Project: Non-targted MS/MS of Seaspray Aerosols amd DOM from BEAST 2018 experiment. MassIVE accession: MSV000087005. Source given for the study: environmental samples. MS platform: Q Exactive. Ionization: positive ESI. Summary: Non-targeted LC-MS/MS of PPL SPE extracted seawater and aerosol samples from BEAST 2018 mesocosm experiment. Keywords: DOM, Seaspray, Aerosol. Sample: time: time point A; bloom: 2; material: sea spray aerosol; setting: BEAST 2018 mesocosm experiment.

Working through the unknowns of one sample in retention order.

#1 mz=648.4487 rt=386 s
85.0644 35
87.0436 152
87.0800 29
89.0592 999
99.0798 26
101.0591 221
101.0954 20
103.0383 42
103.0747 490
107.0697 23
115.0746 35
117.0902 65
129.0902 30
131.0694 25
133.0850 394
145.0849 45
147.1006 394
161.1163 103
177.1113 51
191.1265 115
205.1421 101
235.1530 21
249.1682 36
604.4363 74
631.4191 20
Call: C30H66NO13+; most likely C30H62O13 as [M+NH4]+. No structure assigned. Likely class: Organooxygen compounds.
Fragment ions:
- 87.0436 = C4H7O2+
- 89.0592 = C4H9O2+
- 101.0591 = C5H9O2+
- 103.0383 = C4H7O3+
- 103.0747 = C5H11O2+
- 117.0902 = C6H13O2+
- 133.0850 = C6H13O3+
- 145.0849 = C7H13O3+
- 147.1006 = C7H15O3+
- 161.1163 = C8H17O3+
- 177.1113 = C8H17O4+
- 191.1265 = C9H19O4+
- 205.1421 = C10H21O4+

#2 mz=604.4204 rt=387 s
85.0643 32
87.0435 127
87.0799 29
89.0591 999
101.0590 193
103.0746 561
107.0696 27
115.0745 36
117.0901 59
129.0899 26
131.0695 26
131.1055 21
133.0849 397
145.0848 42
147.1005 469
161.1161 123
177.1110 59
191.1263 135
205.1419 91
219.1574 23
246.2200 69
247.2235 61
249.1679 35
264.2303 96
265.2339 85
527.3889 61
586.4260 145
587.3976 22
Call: C28H62NO12+; most likely C28H58O12 as [M+NH4]+. No structure assigned. Likely class: Organooxygen compounds.
Fragment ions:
- 87.0435 = C4H7O2+
- 89.0591 = C4H9O2+
- 101.0590 = C5H9O2+
- 103.0746 = C5H11O2+
- 117.0901 = C6H13O2+
- 133.0849 = C6H13O3+
- 145.0848 = C7H13O3+
- 147.1005 = C7H15O3+
- 161.1161 = C8H17O3+
- 177.1110 = C8H17O4+
- 191.1263 = C9H19O4+
- 205.1419 = C10H21O4+
- 246.2200 = C17H28N+
- 264.2303 = C17H30NO+

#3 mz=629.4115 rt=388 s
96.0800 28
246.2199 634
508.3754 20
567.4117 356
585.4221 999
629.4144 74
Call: Ion formula probably C36H57N2O7+.
Fragment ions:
- 246.2199 = C17H28N+
- 567.4117 = C35H55N2O4+ (CH2O3 lost)
- 585.4221 = C35H57N2O5+ (CO2 lost)
- 629.4144 = precursor

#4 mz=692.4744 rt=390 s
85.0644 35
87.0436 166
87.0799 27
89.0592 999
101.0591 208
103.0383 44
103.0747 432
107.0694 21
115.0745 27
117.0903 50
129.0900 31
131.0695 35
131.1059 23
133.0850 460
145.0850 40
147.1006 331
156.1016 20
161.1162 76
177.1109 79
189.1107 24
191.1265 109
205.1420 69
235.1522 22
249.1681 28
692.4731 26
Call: C32H70NO14+; most likely C32H66O14 as [M+NH4]+. No structure assigned. Likely class: Organooxygen compounds.
Fragment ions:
- 87.0436 = C4H7O2+
- 89.0592 = C4H9O2+
- 101.0591 = C5H9O2+
- 103.0383 = C4H7O3+
- 103.0747 = C5H11O2+
- 117.0903 = C6H13O2+
- 133.0850 = C6H13O3+
- 145.0850 = C7H13O3+
- 147.1006 = C7H15O3+
- 161.1162 = C8H17O3+
- 177.1109 = C8H17O4+
- 191.1265 = C9H19O4+
- 205.1420 = C10H21O4+
- 692.4731 = precursor

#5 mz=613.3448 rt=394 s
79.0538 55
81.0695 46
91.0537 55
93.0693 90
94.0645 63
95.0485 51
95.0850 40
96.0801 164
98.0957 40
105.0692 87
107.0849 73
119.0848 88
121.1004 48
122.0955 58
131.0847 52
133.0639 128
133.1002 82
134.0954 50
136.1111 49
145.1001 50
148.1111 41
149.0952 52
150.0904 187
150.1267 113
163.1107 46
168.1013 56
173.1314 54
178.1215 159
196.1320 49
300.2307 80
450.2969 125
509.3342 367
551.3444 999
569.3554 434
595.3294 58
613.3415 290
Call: Formula candidates: C34H49N2O8+ 0.32. Mass differences fit CO2 to 569.3554. Fragments with one fitting formula: 173.1314 C13H17+, 168.1013 C9H14NO2+, 150.1267 C10H16N+, 150.0904 C9H12NO+, 149.0952 C10H13O+, 133.1002 C10H13+, 131.0847 C10H11+, 122.0955 C8H12N+, 119.0848 C9H11+, 107.0849 C8H11+, 105.0692 C8H9+, 96.0801 C6H10N+, 95.0485 C6H7O+, 94.0645 C6H8N+, 93.0693 C7H9+, 91.0537 C7H7+, 79.0538 C6H7+.

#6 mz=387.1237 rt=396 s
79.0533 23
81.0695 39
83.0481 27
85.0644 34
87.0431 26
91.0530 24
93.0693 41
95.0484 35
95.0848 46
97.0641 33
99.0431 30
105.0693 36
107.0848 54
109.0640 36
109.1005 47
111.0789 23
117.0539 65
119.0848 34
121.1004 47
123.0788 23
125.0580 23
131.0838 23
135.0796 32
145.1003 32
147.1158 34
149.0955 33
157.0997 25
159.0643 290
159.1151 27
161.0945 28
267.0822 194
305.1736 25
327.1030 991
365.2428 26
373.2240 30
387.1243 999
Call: C15H24NaO10+; most likely C15H24O10 as [M+Na]+. No structure assigned. This ion alone may not settle the call.
Fragment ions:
- 93.0693 = C7H9+
- 95.0848 = C7H11+
- 107.0848 = C8H11+
- 109.1005 = C8H13+
- 117.0539 = C5H9O3+
- 121.1004 = C9H13+
- 159.0643 = C7H11O4+
- 267.0822 = C11H16NaO6+
- 327.1030 = C13H20NaO8+ (C2H4O2 lost)
- 387.1243 = precursor

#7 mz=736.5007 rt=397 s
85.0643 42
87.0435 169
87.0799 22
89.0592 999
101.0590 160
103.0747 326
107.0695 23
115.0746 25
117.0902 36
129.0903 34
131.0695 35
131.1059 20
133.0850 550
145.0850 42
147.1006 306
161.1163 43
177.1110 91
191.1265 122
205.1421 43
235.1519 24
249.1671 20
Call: Fragments with one fitting formula: 147.1006 C7H15O3+, 133.0850 C6H13O3+, 103.0747 C5H11O2+, 101.0590 C5H9O2+, 89.0592 C4H9O2+, 87.0435 C4H7O2+. Often a marker: 133.0850 (polyethylene glycol unit), 89.0592 (polyethylene glycol unit); isomers are possible.

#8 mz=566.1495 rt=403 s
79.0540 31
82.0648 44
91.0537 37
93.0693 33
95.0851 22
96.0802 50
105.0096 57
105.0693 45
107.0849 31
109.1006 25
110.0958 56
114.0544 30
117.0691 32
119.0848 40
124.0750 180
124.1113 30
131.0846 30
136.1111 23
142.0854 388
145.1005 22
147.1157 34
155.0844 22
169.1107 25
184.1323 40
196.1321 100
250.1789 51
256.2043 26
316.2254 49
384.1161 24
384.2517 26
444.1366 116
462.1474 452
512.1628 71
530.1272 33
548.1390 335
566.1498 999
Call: Mass differences fit H2O to 548.1390. Fragments with one fitting formula: 147.1157 C11H15+, 142.0854 C7H12NO2+, 136.1111 C9H14N+, 131.0846 C10H11+, 124.1113 C8H14N+, 124.0750 C7H10NO+, 119.0848 C9H11+, 117.0691 C9H9+, 114.0544 C5H8NO2+, 110.0958 C7H12N+, 109.1006 C8H13+, 107.0849 C8H11+, 105.0693 C8H9+, 96.0802 C6H10N+, 93.0693 C7H9+, 91.0537 C7H7+, 82.0648 C5H8N+, 79.0540 C6H7+.

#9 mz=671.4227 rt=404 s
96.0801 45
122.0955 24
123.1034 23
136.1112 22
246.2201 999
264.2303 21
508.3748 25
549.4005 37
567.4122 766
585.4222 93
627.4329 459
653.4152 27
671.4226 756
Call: Formula candidates: C38H59N2O8+ 0.58. The first would be C38H58N2O8 as [M+H]+. If C38H59N2O8+: assigned ions: 627.4329 C37H59N2O6+, 585.4222 C35H57N2O5+, 567.4122 C35H55N2O4+, 246.2201 C17H28N+, 96.0801 C6H10N+. Mass differences fit CO2 to 627.4329.

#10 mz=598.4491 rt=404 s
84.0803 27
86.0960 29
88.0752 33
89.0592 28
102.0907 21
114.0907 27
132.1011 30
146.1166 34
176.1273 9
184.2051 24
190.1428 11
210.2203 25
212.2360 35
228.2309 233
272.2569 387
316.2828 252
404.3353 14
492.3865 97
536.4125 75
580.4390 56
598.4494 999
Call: Formula candidates: C30H64NO10+ 0.69. The first would be C30H63NO10 as [M+H]+. If C30H64NO10+: main product ions: 580.4390 C30H62NO9+, 536.4125 C28H58NO8+, 492.3865 C26H54NO7+, 316.2828 C18H38NO3+, 272.2569 C16H34NO2+, 228.2309 C14H30NO+, 212.2360 C14H30N+, 210.2203 C14H28N+, 184.2051 C12H26N+, 146.1166 C7H16NO2+, 132.1011 C6H14NO2+, 114.0907 C6H12NO+, 102.0907 C5H12NO+, 89.0592 C4H9O2+, 88.0752 C4H10NO+, 86.0960 C5H12N+, 84.0803 C5H10N+. Mass differences fit H2O to 580.4390.

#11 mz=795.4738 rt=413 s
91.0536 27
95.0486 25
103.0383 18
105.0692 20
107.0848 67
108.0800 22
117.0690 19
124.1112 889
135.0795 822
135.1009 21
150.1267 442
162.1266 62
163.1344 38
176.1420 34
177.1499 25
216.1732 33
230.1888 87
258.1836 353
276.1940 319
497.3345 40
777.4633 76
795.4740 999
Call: Fragments with one fitting formula: 162.1266 C11H16N+, 150.1267 C10H16N+, 135.0795 C9H11O+, 124.1112 C8H14N+, 107.0848 C8H11+.

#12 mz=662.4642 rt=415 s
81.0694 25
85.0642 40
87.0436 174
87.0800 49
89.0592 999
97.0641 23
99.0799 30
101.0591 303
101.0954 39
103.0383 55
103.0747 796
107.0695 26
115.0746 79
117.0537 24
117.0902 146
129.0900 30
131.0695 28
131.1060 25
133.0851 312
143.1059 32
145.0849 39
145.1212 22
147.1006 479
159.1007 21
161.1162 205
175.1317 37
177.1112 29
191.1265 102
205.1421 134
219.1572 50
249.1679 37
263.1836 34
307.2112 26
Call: C31H68NO13+; most likely C31H64O13 as [M+NH4]+. No structure assigned. Likely class: Organooxygen compounds.
Fragment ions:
- 85.0642 = C5H9O+
- 87.0436 = C4H7O2+
- 87.0800 = C5H11O+
- 89.0592 = C4H9O2+
- 101.0591 = C5H9O2+
- 103.0383 = C4H7O3+
- 103.0747 = C5H11O2+
- 115.0746 = C6H11O2+
- 117.0902 = C6H13O2+
- 133.0851 = C6H13O3+
- 147.1006 = C7H15O3+
- 161.1162 = C8H17O3+
- 191.1265 = C9H19O4+
- 205.1421 = C10H21O4+
- 219.1572 = C11H23O4+

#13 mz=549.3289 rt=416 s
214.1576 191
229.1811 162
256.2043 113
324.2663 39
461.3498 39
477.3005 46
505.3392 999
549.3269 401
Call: Formula candidates: C33H45N2O5+ 0.69. The first would be C33H44N2O5 as [M+H]+. If C33H45N2O5+: fragments: 505.3392 C32H45N2O3+, 256.2043 C18H26N+, 214.1576 C15H20N+. Mass differences fit CO2 to 505.3392.

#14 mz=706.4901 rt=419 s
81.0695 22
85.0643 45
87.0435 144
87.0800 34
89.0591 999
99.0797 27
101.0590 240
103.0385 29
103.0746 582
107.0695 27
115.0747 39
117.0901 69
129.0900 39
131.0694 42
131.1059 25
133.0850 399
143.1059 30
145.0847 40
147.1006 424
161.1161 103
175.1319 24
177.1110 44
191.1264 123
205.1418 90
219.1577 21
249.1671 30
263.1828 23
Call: Ion formula probably C33H72NO14+.
Fragment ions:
- 85.0643 = C5H9O+
- 87.0435 = C4H7O2+
- 89.0591 = C4H9O2+
- 101.0590 = C5H9O2+
- 103.0746 = C5H11O2+
- 117.0901 = C6H13O2+
- 131.0694 = C6H11O3+
- 133.0850 = C6H13O3+
- 145.0847 = C7H13O3+
- 147.1006 = C7H15O3+
- 161.1161 = C8H17O3+
- 177.1110 = C8H17O4+
- 191.1264 = C9H19O4+
- 205.1418 = C10H21O4+

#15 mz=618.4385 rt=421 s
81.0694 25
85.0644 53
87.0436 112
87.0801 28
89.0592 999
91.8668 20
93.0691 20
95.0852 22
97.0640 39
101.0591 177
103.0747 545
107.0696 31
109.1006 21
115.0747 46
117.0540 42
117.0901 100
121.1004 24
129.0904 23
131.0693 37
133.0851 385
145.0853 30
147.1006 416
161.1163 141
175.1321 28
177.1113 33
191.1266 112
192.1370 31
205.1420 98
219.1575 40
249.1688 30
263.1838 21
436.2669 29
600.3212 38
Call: C29H64NO12+; most likely C29H60O12 as [M+NH4]+. No structure assigned. Likely class: Organooxygen compounds.
Fragment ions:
- 85.0644 = C5H9O+
- 87.0436 = C4H7O2+
- 89.0592 = C4H9O2+
- 101.0591 = C5H9O2+
- 103.0747 = C5H11O2+
- 115.0747 = C6H11O2+
- 117.0540 = C5H9O3+
- 117.0901 = C6H13O2+
- 133.0851 = C6H13O3+
- 147.1006 = C7H15O3+
- 161.1163 = C8H17O3+
- 191.1266 = C9H19O4+
- 205.1420 = C10H21O4+
